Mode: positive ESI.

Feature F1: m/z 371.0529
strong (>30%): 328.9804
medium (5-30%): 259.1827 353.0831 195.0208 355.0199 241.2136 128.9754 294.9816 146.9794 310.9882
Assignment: Reads as metal adduct ion. This scan alone may not settle the call. Confidence 0.69. Observed at 2535 s.

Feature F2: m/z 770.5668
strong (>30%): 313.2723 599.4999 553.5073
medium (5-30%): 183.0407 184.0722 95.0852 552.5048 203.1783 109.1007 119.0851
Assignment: Likely the lipid PE 38:3 (C43H80NO8P, [M+H]+). Confidence 0.83. Observed at 2575 s.
Peak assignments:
m/z 95.0852 C7H11+
m/z 109.1007 C8H13+
m/z 119.0851 C9H11+
m/z 183.0407 C5H12O5P+
m/z 184.0722 C5H15NO4P+
m/z 203.1783 C15H23+
m/z 313.2723 C19H37O3+
m/z 599.4999 C39H67O4+ loss of C4H14NO4P

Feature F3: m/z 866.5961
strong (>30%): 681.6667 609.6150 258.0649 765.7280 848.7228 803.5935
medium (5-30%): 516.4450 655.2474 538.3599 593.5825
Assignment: Best ion formula, uncertain: C47H85N3O9P+. Another ion of the same compound would help confirm this. Observed at 2601 s.

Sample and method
Sample origin: Mus musculus
MS platform: LTQ Orbitrap Velos Pro
Method: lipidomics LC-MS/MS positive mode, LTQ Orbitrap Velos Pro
Time: 7 days
Material: lung
Data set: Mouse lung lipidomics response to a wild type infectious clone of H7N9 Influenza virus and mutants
Tags: omics, lipidomics, H7N9
